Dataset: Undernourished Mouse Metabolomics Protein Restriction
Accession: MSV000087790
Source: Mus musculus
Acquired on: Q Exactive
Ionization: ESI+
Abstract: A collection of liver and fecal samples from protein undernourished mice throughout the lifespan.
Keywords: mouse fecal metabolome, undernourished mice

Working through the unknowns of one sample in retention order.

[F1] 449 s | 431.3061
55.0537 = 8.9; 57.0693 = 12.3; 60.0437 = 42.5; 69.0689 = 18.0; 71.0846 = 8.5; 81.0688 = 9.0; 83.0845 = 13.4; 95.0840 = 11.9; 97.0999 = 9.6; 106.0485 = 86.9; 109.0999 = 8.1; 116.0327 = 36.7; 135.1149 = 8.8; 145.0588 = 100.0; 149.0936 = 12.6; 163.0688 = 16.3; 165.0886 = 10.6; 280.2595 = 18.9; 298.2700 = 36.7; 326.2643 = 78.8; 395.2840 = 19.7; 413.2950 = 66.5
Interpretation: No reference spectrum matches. No confident formula. Precursor loses H2O to 413.2950, 2 H2O to 395.2840. Fragments with one fitting formula: 57.0693 C4H9+, 55.0537 C4H7+.

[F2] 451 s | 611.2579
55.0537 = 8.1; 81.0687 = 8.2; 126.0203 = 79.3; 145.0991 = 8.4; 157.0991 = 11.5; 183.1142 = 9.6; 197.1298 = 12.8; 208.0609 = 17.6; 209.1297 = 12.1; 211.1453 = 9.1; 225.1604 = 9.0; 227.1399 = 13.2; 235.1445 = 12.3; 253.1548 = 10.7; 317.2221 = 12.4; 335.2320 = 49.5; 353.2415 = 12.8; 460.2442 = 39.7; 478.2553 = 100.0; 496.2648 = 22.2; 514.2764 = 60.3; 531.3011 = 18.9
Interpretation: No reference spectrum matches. No confident formula. Precursor loses SO3 to 531.3011. Fragments with one fitting formula: 55.0537 C4H7+.

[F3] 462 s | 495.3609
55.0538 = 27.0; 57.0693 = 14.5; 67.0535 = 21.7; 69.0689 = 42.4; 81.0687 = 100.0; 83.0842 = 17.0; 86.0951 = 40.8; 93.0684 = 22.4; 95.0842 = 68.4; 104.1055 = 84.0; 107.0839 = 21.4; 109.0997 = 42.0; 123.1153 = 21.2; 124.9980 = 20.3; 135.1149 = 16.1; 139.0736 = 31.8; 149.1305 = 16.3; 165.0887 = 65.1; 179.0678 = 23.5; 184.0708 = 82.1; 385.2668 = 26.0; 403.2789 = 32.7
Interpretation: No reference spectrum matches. No confident formula. Fragments with one fitting formula: 55.0538 C4H7+.

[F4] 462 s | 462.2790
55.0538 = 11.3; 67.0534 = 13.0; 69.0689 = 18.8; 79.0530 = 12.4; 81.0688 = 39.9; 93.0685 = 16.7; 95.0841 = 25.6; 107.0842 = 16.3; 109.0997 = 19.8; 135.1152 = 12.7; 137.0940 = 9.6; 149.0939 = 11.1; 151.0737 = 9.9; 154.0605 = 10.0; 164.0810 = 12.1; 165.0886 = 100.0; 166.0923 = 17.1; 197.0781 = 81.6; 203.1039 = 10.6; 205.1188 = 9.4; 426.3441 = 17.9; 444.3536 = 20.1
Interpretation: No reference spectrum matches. No confident formula. Fragments with one fitting formula: 55.0538 C4H7+.

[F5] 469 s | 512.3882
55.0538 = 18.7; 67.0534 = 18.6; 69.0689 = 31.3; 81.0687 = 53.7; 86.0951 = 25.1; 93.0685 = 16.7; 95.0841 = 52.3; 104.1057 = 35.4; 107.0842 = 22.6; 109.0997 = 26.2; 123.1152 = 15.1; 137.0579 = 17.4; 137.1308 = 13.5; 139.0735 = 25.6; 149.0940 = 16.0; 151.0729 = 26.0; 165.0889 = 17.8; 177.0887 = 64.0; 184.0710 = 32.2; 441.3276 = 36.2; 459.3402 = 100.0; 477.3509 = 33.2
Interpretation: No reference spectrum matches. No confident formula. Precursor loses H2O + NH3 to 477.3509. Fragments with one fitting formula: 55.0538 C4H7+.

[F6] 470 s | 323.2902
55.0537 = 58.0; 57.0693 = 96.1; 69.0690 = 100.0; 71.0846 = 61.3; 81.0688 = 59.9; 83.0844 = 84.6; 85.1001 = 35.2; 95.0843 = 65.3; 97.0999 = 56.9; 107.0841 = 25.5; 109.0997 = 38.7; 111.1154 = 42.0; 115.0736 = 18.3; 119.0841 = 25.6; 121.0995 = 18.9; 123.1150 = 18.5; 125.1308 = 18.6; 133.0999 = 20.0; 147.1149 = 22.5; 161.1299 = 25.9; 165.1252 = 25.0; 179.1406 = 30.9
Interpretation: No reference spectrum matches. No confident formula. Fragments with one fitting formula: 57.0693 C4H9+, 55.0537 C4H7+.

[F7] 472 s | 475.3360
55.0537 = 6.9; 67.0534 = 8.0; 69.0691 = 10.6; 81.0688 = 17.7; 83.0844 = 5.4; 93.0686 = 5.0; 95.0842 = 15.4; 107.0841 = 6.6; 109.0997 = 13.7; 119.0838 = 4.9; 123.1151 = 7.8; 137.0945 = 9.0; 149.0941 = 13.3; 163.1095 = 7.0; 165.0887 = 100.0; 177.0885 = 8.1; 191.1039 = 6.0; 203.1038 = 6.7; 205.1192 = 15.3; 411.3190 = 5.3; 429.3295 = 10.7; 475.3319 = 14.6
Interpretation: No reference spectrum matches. No confident formula. Precursor loses CH2O2 to 429.3295. Fragments with one fitting formula: 55.0537 C4H7+.

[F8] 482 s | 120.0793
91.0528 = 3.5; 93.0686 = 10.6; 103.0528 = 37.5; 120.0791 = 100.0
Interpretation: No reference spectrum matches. No confident formula. Precursor loses NH3 to 103.0528, HCN to 93.0686.

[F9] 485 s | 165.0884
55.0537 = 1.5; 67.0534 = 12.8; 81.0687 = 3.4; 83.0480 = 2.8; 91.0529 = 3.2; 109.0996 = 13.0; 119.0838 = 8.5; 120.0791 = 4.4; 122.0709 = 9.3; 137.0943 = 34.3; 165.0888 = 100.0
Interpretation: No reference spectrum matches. No confident formula. Precursor loses CO to 137.0943, CH2O2 to 119.0838. Fragments with one fitting formula: 122.0709 C6H8N3+.

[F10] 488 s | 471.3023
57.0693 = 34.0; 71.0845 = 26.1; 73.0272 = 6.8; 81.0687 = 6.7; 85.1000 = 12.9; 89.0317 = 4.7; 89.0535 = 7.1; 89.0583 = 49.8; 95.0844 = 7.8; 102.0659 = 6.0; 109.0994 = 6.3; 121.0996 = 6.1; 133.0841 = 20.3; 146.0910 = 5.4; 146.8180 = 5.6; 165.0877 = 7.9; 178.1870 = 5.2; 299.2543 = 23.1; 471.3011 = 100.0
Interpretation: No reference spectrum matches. No confident formula. Fragments with one fitting formula: 102.0659 C3H8N3O+, 57.0693 C4H9+.

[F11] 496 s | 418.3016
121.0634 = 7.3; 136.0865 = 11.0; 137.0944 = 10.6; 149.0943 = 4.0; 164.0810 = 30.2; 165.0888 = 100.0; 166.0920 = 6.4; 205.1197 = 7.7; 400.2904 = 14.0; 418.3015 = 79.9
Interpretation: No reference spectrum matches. No confident formula. Precursor loses H2O to 400.2904. Fragments with one fitting formula: 136.0865 C7H10N3+.

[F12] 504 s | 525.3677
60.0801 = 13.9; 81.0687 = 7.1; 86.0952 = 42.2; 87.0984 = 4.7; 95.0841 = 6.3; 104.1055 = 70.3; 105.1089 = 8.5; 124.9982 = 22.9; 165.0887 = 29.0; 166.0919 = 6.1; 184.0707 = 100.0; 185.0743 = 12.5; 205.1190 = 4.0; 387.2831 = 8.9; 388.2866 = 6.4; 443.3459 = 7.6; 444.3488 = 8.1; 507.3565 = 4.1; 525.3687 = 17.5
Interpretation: Best ion formula, uncertain: C25H54N2O7P+.

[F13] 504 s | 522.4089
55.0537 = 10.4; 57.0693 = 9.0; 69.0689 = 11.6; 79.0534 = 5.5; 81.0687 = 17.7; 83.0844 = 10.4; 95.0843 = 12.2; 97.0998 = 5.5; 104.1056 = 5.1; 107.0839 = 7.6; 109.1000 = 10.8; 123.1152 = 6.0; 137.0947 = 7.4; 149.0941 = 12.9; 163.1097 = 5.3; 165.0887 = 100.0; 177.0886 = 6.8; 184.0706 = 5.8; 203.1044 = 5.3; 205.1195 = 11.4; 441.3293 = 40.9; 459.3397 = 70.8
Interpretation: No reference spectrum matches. No confident formula. Fragments with one fitting formula: 57.0693 C4H9+, 55.0537 C4H7+.

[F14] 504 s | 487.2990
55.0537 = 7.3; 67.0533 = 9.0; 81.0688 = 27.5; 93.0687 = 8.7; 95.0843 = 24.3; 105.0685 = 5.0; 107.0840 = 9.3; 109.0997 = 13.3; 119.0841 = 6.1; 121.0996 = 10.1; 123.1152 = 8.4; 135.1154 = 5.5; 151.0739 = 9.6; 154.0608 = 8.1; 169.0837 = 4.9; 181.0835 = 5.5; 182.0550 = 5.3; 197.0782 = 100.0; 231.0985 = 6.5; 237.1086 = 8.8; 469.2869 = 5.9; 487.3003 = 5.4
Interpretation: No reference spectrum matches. No confident formula. Fragments with one fitting formula: 154.0608 C6H8N3O2+, 55.0537 C4H7+.

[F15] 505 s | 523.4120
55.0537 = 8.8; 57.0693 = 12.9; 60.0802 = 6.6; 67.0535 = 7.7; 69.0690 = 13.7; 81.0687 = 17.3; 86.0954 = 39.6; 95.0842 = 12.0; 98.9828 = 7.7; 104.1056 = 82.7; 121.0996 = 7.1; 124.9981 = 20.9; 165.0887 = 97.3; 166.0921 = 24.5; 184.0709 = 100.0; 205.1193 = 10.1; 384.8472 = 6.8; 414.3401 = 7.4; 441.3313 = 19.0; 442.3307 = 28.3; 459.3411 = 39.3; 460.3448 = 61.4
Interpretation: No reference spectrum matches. No confident formula. Fragments with one fitting formula: 60.0802 C3H10N+, 55.0537 C4H7+.
